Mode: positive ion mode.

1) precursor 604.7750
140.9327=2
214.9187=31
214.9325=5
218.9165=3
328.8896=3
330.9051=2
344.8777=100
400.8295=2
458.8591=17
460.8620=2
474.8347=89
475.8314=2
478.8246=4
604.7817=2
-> Reads as inorganic or metal-containing ion. Confidence 0.80. tR 0.4 min.

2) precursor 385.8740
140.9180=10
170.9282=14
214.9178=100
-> Reads as inorganic or metal-containing ion. Confidence 0.80. tR 0.4 min.

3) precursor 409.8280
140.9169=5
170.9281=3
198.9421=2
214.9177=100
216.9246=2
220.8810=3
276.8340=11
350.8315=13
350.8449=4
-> Reads as inorganic or metal-containing ion. Confidence 0.65. tR 0.4 min.

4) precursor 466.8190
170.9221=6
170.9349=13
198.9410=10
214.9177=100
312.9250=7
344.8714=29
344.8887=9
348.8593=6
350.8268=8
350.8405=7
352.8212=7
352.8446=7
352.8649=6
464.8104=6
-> Reads as inorganic or metal-containing ion. Confidence 0.65. tR 0.4 min.

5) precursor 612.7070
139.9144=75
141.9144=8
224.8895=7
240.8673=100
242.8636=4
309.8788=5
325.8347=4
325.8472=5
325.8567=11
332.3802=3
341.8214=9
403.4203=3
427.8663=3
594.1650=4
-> Reads as inorganic or metal-containing ion. Confidence 0.80. tR 0.4 min.

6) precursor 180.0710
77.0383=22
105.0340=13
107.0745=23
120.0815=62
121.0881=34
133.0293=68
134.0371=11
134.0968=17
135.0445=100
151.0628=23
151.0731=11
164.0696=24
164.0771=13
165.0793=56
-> Probably not a sample metabolite as such: calcium adduct ion, CaC8H14NO+. Confidence 0.51. tR 0.5 min.

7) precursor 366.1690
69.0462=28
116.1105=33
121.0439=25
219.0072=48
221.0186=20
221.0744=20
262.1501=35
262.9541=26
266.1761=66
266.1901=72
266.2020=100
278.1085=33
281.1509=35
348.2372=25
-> Ion formula probably C20H25NNaO4+. Another ion of the same compound would help confirm this. tR 2.9 min.

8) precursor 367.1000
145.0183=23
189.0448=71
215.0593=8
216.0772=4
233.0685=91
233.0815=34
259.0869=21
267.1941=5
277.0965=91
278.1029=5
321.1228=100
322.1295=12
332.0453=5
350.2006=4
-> Probably not a sample metabolite as such: iron adduct ion, FeC12H27N2O5S+. Confidence 0.52. tR 3.1 min.

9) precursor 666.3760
89.0582=40 C4H9O2+
89.0671=24
103.0399=37 C4H7O3+
133.0865=100 C6H13O3+
147.0637=18 C6H11O4+
177.1104=43 C8H17O4+
235.1215=15
261.0857=32
265.1709=14
305.1129=16
323.1717=18 C14H27O8+
564.8755=18
613.3519=18
649.3887=34
-> Ion formula probably C31H56NO14+. This spectrum alone may not be enough to confirm it. Confidence 0.60. tR 4.7 min.

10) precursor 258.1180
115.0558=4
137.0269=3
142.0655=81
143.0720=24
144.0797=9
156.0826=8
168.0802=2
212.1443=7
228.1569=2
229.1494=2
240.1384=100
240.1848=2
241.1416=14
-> Probably not a sample metabolite as such: calcium adduct ion, CaC14H20NO+. Confidence 0.52. tR 4.8 min.

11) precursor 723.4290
89.0631=22
133.0856=100 C6H13O3+ (piece *CCOCCOCCO)
134.0946=20
177.1117=16 C8H17O4+ (piece *CCOCCOCCOCCO)
203.1312=13
219.1331=10
376.1329=8
414.1271=10
545.1761=10
613.5873=11
614.2436=14
616.3693=8
665.7468=19
693.3755=32
-> [M+H]+ of C32H66O17, probably HO-PEG16-OH, OCCOCCOCCOCCOCCOCCOCCOCCOCCOCCOCCOCCOCCOCCOCCOCCO. Confidence 0.80. tR 4.9 min.
Chance of each structure for C32H66O17 [M+H]+: HO-PEG16-OH, OCCOCCOCCOCCOCCOCCOCCOCCOCCOCCOCCOCCOCCOCCOCCOCCO (80%); something else (20%)

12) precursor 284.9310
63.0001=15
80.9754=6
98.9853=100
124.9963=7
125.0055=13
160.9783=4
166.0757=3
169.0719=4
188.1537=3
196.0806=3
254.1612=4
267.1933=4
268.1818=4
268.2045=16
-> Reads as inorganic or metal-containing ion. A better scan would help confirm this. Confidence 0.73. tR 5.9 min.

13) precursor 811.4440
191.1815=4
437.3463=12 C23H49O7+
455.3533=100 C30H47O3+
456.3598=28
473.3640=32 C30H49O4+
474.3581=4
474.3761=3
613.3837=10
615.3907=3
631.3737=3
631.3918=10 C29H59O14+ (loss of C13H8O)
632.3911=5
649.4019=5
650.3998=3
-> Tentatively CC1(C)CCC2(C(=O)O)CCC3(C)C(=CCC4C5(C)CCC(OC6OC(C(=O)O)C(O)C(O)C6OC6OC(CO)C(O)C(O)C6O)C(C)(CO)C5CCC43C)C2C1 or a related isomer (C42H66O15, [M+H]+). Confidence 0.52. tR 6.2 min.

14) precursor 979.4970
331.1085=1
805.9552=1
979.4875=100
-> C48H76NaO19+; most likely C48H76O19 as [M+Na]+. No structure assigned. Another ion of the same compound would help confirm this. Confidence 0.75. tR 6.5 min.

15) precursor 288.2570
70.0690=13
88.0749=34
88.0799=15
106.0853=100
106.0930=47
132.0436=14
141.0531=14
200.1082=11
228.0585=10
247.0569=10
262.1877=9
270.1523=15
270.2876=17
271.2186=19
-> Tentatively Lauryl diethanolamide, CCCCCCCCCCCC(=O)N(CCO)CCO or a related isomer (C16H33NO3, [M+H]+). tR 7.2 min.

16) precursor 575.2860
125.0637=26
171.1006=50
199.0949=38
227.1212=41
227.1332=100 C6H19N4O5+
245.1405=31
369.1940=26
387.2022=36
388.2060=20 C17H30N3O7+ (loss of C10H9N3O)
409.2771=21
415.2335=23
539.2803=20
540.2943=26
557.2947=41
-> Ion formula probably C27H39N6O8+. This spectrum alone may not be enough to confirm it. Confidence 0.54. tR 7.4 min.
Chance of each structure for C27H38N6O8 [M+H]+: CC(NC(=O)CNC(=O)C1CCCN1C(=O)C1CCCN1C(=O)C(N)Cc1ccccc1)C(=O)NC(CO)C(=O)O (in silico) (7%); NC(=O)CCC(NC(=O)C1CCCN1C(=O)C1CCCN1C(=O)C(N)Cc1ccccc1)C(=O)NC(CO)C(=O)O (3%); something else (90%)

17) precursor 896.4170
155.0726=93
173.0806=27 C8H13O4+
241.1100=100
259.1116=20 C19H15O+
259.1230=81
327.1393=45 C23H19O2+
345.1539=87 C16H25O8+
413.1825=36 C20H29O9+
431.1918=89 C20H31O10+
517.2297=58 C24H37O12+
518.2480=43 C20H40NO14+
603.2684=53 C28H43O14+
689.3068=22
896.4095=58 C40H66NO21+ precursor
-> Ion formula probably C40H66NO21+. Another ion of the same compound would help confirm this. Confidence 0.59. tR 8.5 min.

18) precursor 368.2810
100.1126=28 C6H14N+
124.1109=17 C8H14N+
138.1292=13 C9H16N+
148.1107=8 C10H14N+
152.1407=15
166.1561=16
222.2226=48 C15H28N+ (loss of C6H10O4)
223.2205=7
232.2096=9
250.2173=100 C16H28NO+ (loss of C5H10O3)
251.2141=10
324.3293=12
327.1991=9
327.2284=9
-> Ion formula probably C21H38NO4+. Confidence 0.81. tR 9.7 min.

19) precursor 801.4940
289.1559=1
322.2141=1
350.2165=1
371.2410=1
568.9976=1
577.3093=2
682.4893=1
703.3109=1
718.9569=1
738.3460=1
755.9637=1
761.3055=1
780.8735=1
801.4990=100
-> Ion formula probably C40H74NaO14+. Another ion of the same compound would help confirm this. tR 9.8 min.

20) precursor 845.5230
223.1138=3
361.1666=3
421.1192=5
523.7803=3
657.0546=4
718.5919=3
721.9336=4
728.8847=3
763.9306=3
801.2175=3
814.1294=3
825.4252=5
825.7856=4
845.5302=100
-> Ion formula probably C42H78NaO15+. Another ion of the same compound would help confirm this. tR 9.8 min.

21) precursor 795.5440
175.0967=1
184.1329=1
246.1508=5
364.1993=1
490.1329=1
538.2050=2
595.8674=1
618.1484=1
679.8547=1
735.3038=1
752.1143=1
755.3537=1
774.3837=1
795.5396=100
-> Ion formula probably C39H80NaO14+. Another ion of the same compound would help confirm this. tR 9.9 min.

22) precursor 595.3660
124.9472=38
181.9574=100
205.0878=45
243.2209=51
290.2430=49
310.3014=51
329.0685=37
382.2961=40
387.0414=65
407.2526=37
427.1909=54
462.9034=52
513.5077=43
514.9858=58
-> Ion formula probably C34H52NaO7+. Another ion of the same compound would help confirm this. tR 10.2 min.

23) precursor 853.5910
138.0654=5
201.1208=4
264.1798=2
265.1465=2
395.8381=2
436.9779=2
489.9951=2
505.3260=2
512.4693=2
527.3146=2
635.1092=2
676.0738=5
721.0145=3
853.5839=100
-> Ion formula probably C42H86NaO15+. Another ion of the same compound would help confirm this. tR 10.3 min.

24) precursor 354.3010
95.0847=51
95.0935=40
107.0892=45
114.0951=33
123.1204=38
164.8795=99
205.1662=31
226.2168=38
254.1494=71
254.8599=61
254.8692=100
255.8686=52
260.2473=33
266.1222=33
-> Ion formula probably C21H40NO3+. A better scan would help confirm this. Some main peaks are unassigned, so the spectrum may be mixed. tR 11.4 min.

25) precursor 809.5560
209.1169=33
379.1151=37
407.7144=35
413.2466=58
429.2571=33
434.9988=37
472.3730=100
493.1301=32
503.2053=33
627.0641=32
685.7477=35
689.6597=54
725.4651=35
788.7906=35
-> Ion formula probably C40H82NaO14+. Another ion of the same compound would help confirm this. tR 11.5 min.

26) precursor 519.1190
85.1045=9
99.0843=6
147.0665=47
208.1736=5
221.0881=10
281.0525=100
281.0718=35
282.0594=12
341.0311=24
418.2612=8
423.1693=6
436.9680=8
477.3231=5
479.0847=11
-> Reads as siloxane background ion. A better scan would help confirm this. Confidence 0.93. tR 13.7 min.

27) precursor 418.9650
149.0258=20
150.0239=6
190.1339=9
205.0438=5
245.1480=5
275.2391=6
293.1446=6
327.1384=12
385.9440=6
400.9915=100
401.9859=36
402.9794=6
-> Reads as inorganic or metal-containing ion. A better scan would help confirm this. Confidence 0.55. tR 15.8 min.

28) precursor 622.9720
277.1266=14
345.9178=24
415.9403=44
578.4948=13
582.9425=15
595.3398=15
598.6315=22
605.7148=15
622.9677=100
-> Reads as inorganic or metal-containing ion. Confidence 0.65. tR 15.8 min.

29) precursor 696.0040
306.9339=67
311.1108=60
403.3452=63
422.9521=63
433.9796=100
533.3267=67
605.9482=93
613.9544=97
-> Reads as inorganic or metal-containing ion. Confidence 0.65. tR 16.2 min.

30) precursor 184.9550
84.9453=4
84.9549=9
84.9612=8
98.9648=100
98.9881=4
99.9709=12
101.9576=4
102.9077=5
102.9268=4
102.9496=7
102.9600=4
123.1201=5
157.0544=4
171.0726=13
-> Reads as inorganic or metal-containing ion. Confidence 0.80. tR 16.6 min.

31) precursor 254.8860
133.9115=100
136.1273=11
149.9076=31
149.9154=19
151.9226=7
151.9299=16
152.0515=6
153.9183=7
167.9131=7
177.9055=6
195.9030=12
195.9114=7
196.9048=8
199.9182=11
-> Reads as inorganic or metal-containing ion. Confidence 0.65. tR 17.4 min.

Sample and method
Source given for the study: cover crops
Study design: Root exudates of about 19 cover crop species were profiled by untapped LC-MS/MS in data-dependent acquisition mode. Each species has about three replicates, alongside pooled QC and blank samples. The design supports comparing exudate profiles between species.
Preparation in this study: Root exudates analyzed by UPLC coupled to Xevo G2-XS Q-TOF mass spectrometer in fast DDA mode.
Sample: material: root exudate
Data set: CoverCrop RootExudates LCMS/MS DDA
